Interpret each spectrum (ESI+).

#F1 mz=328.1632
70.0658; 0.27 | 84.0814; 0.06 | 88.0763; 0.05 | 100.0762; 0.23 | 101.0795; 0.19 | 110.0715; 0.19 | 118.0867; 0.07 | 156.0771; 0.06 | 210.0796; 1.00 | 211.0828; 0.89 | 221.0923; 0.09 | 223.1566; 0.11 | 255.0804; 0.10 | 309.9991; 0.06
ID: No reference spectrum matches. Formula: undetermined. By mass alone: 156.0771 C6H10N3O2+, 118.0867 C5H12NO2+, 110.0715 C5H8N3+, 100.0762 C5H10NO+, 88.0763 C4H10NO+, 84.0814 C5H10N+. Commonly read as 110.0715 (histidine immonium), though other structures fit. tR 89 s.

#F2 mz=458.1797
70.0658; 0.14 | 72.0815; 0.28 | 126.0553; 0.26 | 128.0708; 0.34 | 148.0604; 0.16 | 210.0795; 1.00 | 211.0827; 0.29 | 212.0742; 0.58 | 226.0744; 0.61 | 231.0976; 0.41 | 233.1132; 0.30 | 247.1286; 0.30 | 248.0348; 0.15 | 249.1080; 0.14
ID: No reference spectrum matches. Formula: undetermined. By mass alone: 128.0708 C6H10NO2+, 126.0553 C6H8NO2+, 72.0815 C4H10N+. tR 94 s.

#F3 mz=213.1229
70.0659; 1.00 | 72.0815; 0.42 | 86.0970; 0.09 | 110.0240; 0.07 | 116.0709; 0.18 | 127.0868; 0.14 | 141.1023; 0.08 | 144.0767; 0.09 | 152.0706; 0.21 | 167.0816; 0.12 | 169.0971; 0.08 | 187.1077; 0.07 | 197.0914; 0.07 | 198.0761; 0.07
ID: Ion C10H17N2O3+, likely [M+H]+ of C10H16N2O3; structure open. Likely class: Carboxylic acids and derivatives. tR 115 s.
Peak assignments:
70.0659 C4H8N+ (C6H9NO3 lost)
72.0815 C4H10N+ (C6H7NO3 lost)
86.0970 C5H12N+ (C5H5NO3 lost)
110.0240 C5H4NO2+ (C5H13NO lost)
116.0709 C5H10NO2+ (C5H7NO lost)
127.0868 C6H11N2O+ (C4H6O2 lost)
141.1023 C7H13N2O+ (C3H4O2 lost)
152.0706 C8H10NO2+ (C2H7NO lost)
167.0816 C8H11N2O2+ (C2H6O lost)
169.0971 C8H13N2O2+ (C2H4O lost)
187.1077 C8H15N2O3+ (C2H2 lost)

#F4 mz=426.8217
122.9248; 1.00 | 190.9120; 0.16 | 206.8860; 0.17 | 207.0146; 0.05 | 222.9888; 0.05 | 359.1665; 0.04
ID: Reads as inorganic or metal-containing ion. tR 64 s.

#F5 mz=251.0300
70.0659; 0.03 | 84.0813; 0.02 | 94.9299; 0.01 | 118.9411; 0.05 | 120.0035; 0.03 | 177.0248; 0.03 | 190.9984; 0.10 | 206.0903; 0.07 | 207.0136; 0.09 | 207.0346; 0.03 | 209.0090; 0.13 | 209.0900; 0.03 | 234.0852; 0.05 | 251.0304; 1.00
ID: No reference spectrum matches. Formula: undetermined. tR 65 s.

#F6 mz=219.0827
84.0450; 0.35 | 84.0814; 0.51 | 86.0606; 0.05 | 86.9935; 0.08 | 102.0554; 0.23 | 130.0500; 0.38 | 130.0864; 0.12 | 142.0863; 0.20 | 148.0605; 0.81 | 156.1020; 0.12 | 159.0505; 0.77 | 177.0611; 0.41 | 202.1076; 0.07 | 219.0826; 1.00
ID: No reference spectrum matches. Formula: undetermined. tR 65 s.

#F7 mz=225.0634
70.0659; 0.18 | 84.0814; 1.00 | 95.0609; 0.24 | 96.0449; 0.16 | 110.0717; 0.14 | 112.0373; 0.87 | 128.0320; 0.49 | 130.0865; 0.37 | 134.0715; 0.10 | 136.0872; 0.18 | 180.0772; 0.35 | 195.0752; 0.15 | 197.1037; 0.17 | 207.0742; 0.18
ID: Tentative composition C8H14KN2O3+. This ion alone may not settle the call. tR 70 s.

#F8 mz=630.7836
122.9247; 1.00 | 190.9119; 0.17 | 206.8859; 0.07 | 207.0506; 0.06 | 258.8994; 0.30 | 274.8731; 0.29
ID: Reads as inorganic or metal-containing ion. tR 62 s.

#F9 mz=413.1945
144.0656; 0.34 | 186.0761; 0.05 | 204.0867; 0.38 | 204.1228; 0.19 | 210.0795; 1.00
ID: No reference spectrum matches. Tentative formulas, best first: C16H33N2O8S+ 0.09. By mass alone: 144.0656 C6H10NO3+. tR 88 s.

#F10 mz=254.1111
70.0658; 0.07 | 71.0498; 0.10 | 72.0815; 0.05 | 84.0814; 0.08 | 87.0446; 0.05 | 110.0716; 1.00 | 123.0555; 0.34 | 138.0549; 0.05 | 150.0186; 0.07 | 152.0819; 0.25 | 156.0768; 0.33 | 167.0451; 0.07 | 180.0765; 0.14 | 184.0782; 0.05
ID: Ion C9H17N3NaO4+, likely [M+Na]+ of C9H17N3O4; structure open. Likely class: Carboxylic acids and derivatives. This ion alone may not settle the call. tR 70 s.
Peak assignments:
70.0658 C4H8N+ (C5H9N2NaO4 lost)
71.0498 C4H7O+ (C5H10N3NaO3 lost)
72.0815 C4H10N+ (C5H7N2NaO4 lost)
84.0814 C5H10N+ (C4H7N2NaO4 lost)
87.0446 C4H7O2+ (C5H10N3NaO2 lost)
110.0716 C5H8N3+ (C4H9NaO4 lost)
123.0555 C6H7N2O+ (C3H10NNaO3 lost)
138.0549 C7H8NO2+ (C2H9N2NaO2 lost)
152.0819 C7H10N3O+ (C2H7NaO3 lost)
156.0768 C6H10N3O2+ (C3H7NaO2 lost)
167.0451 C7H7N2O3+ (C2H10NNaO lost)
180.0765 C8H10N3O2+ (CH7NaO2 lost)

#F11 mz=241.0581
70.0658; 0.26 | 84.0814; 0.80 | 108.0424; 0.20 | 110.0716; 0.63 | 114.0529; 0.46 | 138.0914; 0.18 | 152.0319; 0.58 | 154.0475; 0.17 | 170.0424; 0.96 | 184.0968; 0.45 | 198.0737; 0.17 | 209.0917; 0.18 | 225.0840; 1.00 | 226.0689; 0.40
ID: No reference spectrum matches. Formula: undetermined. By mass alone: 110.0716 C5H8N3+, 84.0814 C5H10N+. Commonly read as 110.0716 (histidine immonium), 84.0814 (lysine or pipecolate immonium), though other structures fit. tR 67 s.

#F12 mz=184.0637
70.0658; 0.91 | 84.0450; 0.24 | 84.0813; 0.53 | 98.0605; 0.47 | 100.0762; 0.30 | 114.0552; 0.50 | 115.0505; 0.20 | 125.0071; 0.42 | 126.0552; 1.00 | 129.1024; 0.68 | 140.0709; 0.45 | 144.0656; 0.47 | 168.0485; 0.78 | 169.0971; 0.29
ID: Tentative composition C5H14NO4S+. This ion alone may not settle the call. Some main peaks are unassigned, so the spectrum may be mixed. tR 68 s.

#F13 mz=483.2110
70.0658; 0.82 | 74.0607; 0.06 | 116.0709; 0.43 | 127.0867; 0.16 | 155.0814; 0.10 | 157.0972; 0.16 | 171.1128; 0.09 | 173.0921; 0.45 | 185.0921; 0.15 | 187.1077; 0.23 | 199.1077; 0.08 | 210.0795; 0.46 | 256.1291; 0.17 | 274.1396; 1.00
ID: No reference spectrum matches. Formula: undetermined. By mass alone: 173.0921 C7H13N2O3+, 171.1128 C8H15N2O2+, 157.0972 C7H13N2O2+, 155.0814 C7H11N2O2+, 127.0867 C6H11N2O+, 116.0709 C5H10NO2+, 74.0607 C3H8NO+, 70.0658 C4H8N+. Commonly read as 70.0658 (proline immonium), though other structures fit. tR 75 s.

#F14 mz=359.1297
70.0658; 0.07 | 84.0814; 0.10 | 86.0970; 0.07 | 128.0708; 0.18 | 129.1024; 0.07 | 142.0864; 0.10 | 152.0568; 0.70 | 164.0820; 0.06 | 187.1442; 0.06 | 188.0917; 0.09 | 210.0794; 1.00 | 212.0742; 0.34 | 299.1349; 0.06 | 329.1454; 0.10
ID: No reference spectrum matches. Tentative formulas, best first: C12H27N2O6S2+ 0.10. By mass alone: 142.0864 C7H12NO2+, 129.1024 C6H13N2O+, 128.0708 C6H10NO2+, 86.0970 C5H12N+, 84.0814 C5H10N+, 70.0658 C4H8N+. tR 87 s.

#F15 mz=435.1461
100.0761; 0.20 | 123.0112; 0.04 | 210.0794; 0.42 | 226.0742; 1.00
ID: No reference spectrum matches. Tentative formulas, best first: C23H20FN4O4+ 0.20. By mass alone: 100.0761 C5H10NO+. tR 89 s.

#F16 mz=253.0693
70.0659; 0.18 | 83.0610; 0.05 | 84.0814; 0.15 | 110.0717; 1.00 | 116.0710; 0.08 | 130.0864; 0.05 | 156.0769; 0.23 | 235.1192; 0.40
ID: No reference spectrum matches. Formula: undetermined. By mass alone: 156.0769 C6H10N3O2+, 116.0710 C5H10NO2+, 110.0717 C5H8N3+, 83.0610 C4H7N2+. Commonly read as 110.0717 (histidine immonium), though other structures fit. tR 67 s.

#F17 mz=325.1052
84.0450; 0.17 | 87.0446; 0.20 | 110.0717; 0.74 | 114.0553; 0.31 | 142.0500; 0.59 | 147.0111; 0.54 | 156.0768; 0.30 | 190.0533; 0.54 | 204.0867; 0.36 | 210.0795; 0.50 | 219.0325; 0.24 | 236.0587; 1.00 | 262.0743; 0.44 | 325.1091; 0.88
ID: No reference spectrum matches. Formula: undetermined. By mass alone: 156.0768 C6H10N3O2+, 142.0500 C6H8NO3+, 114.0553 C5H8NO2+, 110.0717 C5H8N3+, 87.0446 C4H7O2+, 84.0450 C4H6NO+. Commonly read as 110.0717 (histidine immonium), 84.0450 (glutamate or glutamine fragment), though other structures fit. tR 119 s.

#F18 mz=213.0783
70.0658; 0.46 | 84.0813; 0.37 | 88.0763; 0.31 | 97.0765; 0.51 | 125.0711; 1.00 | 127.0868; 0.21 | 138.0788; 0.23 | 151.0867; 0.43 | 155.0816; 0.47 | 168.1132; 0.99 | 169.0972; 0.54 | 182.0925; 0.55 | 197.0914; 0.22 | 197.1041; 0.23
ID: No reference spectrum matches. Formula: undetermined. By mass alone: 151.0867 C8H11N2O+, 127.0868 C6H11N2O+, 125.0711 C6H9N2O+, 97.0765 C5H9N2+, 84.0813 C5H10N+. Commonly read as 84.0813 (lysine or pipecolate immonium), though other structures fit. tR 89 s.

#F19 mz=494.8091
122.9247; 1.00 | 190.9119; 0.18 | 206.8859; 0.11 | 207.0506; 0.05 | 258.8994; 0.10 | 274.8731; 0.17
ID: Reads as inorganic or metal-containing ion. tR 61 s.

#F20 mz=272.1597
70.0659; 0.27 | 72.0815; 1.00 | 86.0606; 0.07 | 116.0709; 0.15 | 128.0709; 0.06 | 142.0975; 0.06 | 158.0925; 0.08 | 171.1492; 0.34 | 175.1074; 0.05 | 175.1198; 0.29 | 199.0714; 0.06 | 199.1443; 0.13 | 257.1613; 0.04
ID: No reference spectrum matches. Formula: undetermined. By mass alone: 171.1492 C9H19N2O+, 158.0925 C6H12N3O2+, 142.0975 C6H12N3O+, 128.0709 C6H10NO2+, 116.0709 C5H10NO2+, 86.0606 C4H8NO+. tR 114 s.

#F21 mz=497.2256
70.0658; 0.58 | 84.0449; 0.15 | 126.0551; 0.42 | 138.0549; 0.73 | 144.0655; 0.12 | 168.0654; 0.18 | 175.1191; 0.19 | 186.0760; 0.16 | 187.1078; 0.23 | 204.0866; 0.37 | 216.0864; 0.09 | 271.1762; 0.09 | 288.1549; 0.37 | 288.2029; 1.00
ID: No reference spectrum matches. Formula: undetermined. By mass alone: 168.0654 C8H10NO3+, 144.0655 C6H10NO3+, 138.0549 C7H8NO2+, 126.0551 C6H8NO2+, 84.0449 C4H6NO+, 70.0658 C4H8N+. Commonly read as 70.0658 (proline immonium), though other structures fit. tR 104 s.

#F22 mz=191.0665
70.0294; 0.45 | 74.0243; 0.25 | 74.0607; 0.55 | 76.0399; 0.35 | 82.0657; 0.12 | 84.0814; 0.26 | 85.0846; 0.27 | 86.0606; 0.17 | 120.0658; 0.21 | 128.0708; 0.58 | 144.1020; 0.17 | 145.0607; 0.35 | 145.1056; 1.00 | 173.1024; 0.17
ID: Ion C6H11N2O5+, likely [M+H]+ of C6H10N2O5; structure open. tR 94 s.
Peak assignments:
70.0294 C3H4NO+ (C3H7NO4 lost)
74.0243 C2H4NO2+ (C4H7NO3 lost)
74.0607 C3H8NO+ (C3H3NO4 lost)
76.0399 C2H6NO2+ (C4H5NO3 lost)
82.0657 C5H8N+ (CH3NO5 lost)
84.0814 C5H10N+ (CHNO5 lost)
86.0606 C4H8NO+ (C2H3NO4 lost)
120.0658 C4H10NO3+ (C2HNO2 lost)
145.0607 C5H9N2O3+ (CH2O2 lost)

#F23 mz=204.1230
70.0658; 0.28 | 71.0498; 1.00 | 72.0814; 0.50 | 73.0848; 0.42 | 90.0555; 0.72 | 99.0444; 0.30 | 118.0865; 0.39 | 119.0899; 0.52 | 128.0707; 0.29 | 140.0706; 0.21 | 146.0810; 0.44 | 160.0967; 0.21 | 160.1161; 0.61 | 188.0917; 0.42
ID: Tentative composition C9H18NO4+. tR 102 s.
Peak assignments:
70.0658 C4H8N+ (C5H10O4 lost)
71.0498 C4H7O+ (C5H11NO3 lost)
72.0814 C4H10N+ (C5H8O4 lost)
90.0555 C3H8NO2+ (C6H10O2 lost)
99.0444 C5H7O2+ (C4H11NO2 lost)
118.0865 C5H12NO2+ (C4H6O2 lost)
128.0707 C6H10NO2+ (C3H8O2 lost)
140.0706 C7H10NO2+ (C2H8O2 lost)
146.0810 C6H12NO3+ (C3H6O lost)
160.0967 C7H14NO3+ (C2H4O lost)
188.0917 C8H14NO4+ (CH4 lost)

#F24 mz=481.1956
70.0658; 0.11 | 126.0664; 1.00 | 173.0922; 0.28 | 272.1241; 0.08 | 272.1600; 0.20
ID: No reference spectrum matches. Formula: undetermined. By mass alone: 173.0922 C7H13N2O3+, 126.0664 C5H8N3O+. tR 118 s.

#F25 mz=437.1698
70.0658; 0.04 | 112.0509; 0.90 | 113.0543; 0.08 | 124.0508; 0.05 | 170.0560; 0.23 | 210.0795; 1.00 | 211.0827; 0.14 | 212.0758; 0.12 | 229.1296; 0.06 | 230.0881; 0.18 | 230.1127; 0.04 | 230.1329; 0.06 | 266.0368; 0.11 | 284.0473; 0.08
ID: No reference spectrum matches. Tentative formulas, best first: C16H29N4O8S+ 0.15. By mass alone: 170.0560 C6H8N3O3+, 112.0509 C4H6N3O+. tR 88 s.

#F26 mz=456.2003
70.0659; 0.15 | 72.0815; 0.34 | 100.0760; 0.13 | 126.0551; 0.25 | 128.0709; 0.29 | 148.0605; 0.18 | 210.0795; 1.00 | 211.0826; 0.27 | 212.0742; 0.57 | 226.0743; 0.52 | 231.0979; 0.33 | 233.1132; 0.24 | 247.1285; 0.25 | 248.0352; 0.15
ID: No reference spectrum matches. Formula: undetermined. By mass alone: 148.0605 C5H10NO4+, 128.0709 C6H10NO2+, 126.0551 C6H8NO2+, 100.0760 C5H10NO+, 72.0815 C4H10N+. tR 95 s.

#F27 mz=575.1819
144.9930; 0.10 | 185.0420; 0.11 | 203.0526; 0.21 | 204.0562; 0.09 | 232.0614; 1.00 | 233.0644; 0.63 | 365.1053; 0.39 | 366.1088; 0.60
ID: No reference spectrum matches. Tentative formulas, best first: C29H32N2NaO7S+ 0.42. tR 82 s.

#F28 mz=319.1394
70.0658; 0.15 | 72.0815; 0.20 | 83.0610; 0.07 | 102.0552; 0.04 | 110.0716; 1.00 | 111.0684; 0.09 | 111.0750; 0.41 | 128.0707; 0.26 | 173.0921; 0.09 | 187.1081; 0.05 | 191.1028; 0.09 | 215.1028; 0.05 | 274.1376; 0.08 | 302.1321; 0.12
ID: Tentatively histidyltyrosine, NC(Cc1cnc[nH]1)C(=O)NC(Cc1ccc(O)cc1)C(=O)O or a related isomer (C15H18N4O4, [M+H]+). Likely class: Carboxylic acids and derivatives. tR 100 s.
Peak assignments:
70.0658 C4H8N+
72.0815 C4H10N+
83.0610 C4H7N2+
102.0552 C4H8NO2+
110.0716 C5H8N3+
128.0707 C6H10NO2+ (C9H9N3O2 lost)
173.0921 C7H13N2O3+ (C8H6N2O lost)
187.1081 C8H15N2O3+ (C7H4N2O lost)
191.1028 C7H15N2O4+ (C8H4N2 lost)
215.1028 C9H15N2O4+ (C6H4N2 lost)

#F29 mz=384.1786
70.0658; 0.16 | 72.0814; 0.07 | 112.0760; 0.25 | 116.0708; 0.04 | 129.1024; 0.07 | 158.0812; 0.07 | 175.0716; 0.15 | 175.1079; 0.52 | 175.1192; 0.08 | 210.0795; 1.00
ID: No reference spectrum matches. Formula: undetermined. By mass alone: 158.0812 C7H12NO3+, 129.1024 C6H13N2O+, 112.0760 C6H10NO+, 72.0814 C4H10N+, 70.0658 C4H8N+. Commonly read as 70.0658 (proline immonium), though other structures fit. tR 78 s.

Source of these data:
Sample origin: Streptomyces clavuligerus
Acquired on: Q Exactive
Sample metadata: genotype: nocE overexpression; extract: methanol
Title: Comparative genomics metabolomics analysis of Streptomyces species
